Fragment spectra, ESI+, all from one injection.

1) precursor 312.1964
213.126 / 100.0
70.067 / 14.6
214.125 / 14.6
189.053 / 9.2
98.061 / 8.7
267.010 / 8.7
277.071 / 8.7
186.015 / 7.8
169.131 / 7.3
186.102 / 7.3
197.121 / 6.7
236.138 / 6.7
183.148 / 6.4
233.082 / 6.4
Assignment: Tentative composition C20H26NO2+. This scan alone may not settle the call. Observed at 104 s.
Peak assignments: 214.125 = C14H16NO+; 213.126 = C15H17O+; 98.061 = C5H8NO+; 70.067 = C4H8N+

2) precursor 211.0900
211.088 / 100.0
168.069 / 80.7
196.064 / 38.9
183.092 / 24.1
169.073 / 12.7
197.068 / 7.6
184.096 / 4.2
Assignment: [M+H]+ of C13H10N2O, probably Pyocyanin, C[n+]1c2ccccc2nc2c([O-])cccc21. Observed at 106 s.
Candidates for C13H10N2O [M+H]+, with the chance of each: Pyocyanin, C[n+]1c2ccccc2nc2c([O-])cccc21, p=90%; not listed, p=10%
Peak assignments: 211.088 = C13H11N2O+ precursor; 183.092 = C12H11N2+

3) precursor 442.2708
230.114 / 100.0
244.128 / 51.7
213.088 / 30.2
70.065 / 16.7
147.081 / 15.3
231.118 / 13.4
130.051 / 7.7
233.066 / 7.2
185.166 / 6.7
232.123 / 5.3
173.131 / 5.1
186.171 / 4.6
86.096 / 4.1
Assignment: C20H36N5O6+; most likely C20H35N5O6 as [M+H]+. No structure assigned. Observed at 106 s.
Candidates for C20H35N5O6 [M+H]+, with the chance of each: CCC(C)C(N)C(=O)NC(C(=O)N1CCCC1C(=O)NC(CC(N)=O)C(=O)O)C(C)C (in silico), p=6%; CC(C)CC(N)C(=O)NC(C(=O)N1CCCC1C(=O)NC(CC(N)=O)C(=O)O)C(C)C (in silico), p=4%; not listed, p=90%
Peak assignments: 233.066 = C10H9N4O3+; 230.114 = C9H16N3O4+; 213.088 = C9H13N2O4+; 186.171 = C8H20N5+; 185.166 = C10H21N2O+; 173.131 = C13H17+; 147.081 = C10H11O+; 130.051 = C5H8NO3+; 86.096 = C5H12N+; 70.065 = C4H8N+

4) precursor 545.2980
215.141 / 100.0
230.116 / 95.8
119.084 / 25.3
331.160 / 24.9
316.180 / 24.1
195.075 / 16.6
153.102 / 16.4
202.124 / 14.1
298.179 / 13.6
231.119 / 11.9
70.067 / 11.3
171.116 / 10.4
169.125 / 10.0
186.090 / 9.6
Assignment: C23H41N6O9+; most likely C23H40N6O9 as [M+H]+. No structure assigned. This scan alone may not settle the call. Observed at 110 s.
Peak assignments: 316.180 = C9H26N5O7+; 202.124 = C13H16NO+; 171.116 = C13H15+; 153.102 = C8H13N2O+; 119.084 = C9H11+; 70.067 = C4H8N+

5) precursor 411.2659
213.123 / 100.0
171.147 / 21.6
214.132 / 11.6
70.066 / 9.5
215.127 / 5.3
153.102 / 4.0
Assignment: Likely CC(C)C(N)C(=O)NC(C(=O)N1CCCC1C(=O)N1CCCC1C(=O)O)C(C)C or a close isomer (C20H34N4O5, [M+H]+). Observed at 118 s.
Candidates for C20H34N4O5 [M+H]+, with the chance of each: CC(C)C(N)C(=O)NC(C(=O)N1CCCC1C(=O)N1CCCC1C(=O)O)C(C)C, p=73%; not listed, p=27%
Peak assignments: 213.123 = C10H17N2O3+; 171.147 = C9H19N2O+; 153.102 = C8H13N2O+; 70.066 = C4H8N+

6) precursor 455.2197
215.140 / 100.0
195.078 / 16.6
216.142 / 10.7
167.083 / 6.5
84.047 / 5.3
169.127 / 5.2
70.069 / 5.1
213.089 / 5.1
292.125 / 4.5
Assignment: C20H31N4O8+; most likely C20H30N4O8 as [M+H]+. No structure assigned. This scan alone may not settle the call. Observed at 120 s.
Candidates for C20H30N4O8 [M+H]+, with the chance of each: CC(C)C(NC(=O)C1CCCN1C(=O)C(CCC(=O)O)NC(=O)C1CCC(=O)N1)C(=O)O (in silico), p=11%; not listed, p=89%
Peak assignments: 215.140 = C10H19N2O3+; 195.078 = C9H11N2O3+; 167.083 = C8H11N2O2+

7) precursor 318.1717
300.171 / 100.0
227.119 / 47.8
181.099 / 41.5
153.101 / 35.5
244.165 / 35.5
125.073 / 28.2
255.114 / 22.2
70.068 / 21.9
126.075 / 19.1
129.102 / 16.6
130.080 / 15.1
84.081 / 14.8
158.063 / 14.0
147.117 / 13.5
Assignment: Tentative composition C18H24NO4+. This scan alone may not settle the call. Some main peaks are unassigned, so the spectrum may be mixed. Observed at 122 s.

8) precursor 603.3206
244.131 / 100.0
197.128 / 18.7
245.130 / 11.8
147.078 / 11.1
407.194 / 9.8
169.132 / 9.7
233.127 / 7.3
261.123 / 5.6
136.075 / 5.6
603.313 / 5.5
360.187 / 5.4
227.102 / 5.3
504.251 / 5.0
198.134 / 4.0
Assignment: Likely CC(C)C(N)C(=O)N1CCCC1C(=O)NC(Cc1ccc(O)cc1)C(=O)N1CCCC1C(=O)NC(CCC(N)=O)C(=O)O or a close isomer (C29H42N6O8, [M+H]+). Observed at 125 s.
Candidates for C29H42N6O8 [M+H]+, with the chance of each: CC(C)C(N)C(=O)N1CCCC1C(=O)NC(Cc1ccc(O)cc1)C(=O)N1CCCC1C(=O)NC(CCC(N)=O)C(=O)O, p=78%; not listed, p=22%
Peak assignments: 603.313 = C29H43N6O8+ precursor; 504.251 = C24H34N5O7+; 360.187 = C14H26N5O6+; 261.123 = C14H17N2O3+; 197.128 = C10H17N2O2+; 136.075 = C8H10NO+

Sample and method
Source: Pseudomonas aeruginosa
Mass spectrometer: microTOF LC
Study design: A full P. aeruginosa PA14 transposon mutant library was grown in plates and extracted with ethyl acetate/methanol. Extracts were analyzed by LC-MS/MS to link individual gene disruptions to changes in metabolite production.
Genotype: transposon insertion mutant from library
Strain: PA14
Extract: ethyl acetate/methanol
Project: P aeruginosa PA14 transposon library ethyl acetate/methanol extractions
Keywords: proteomics
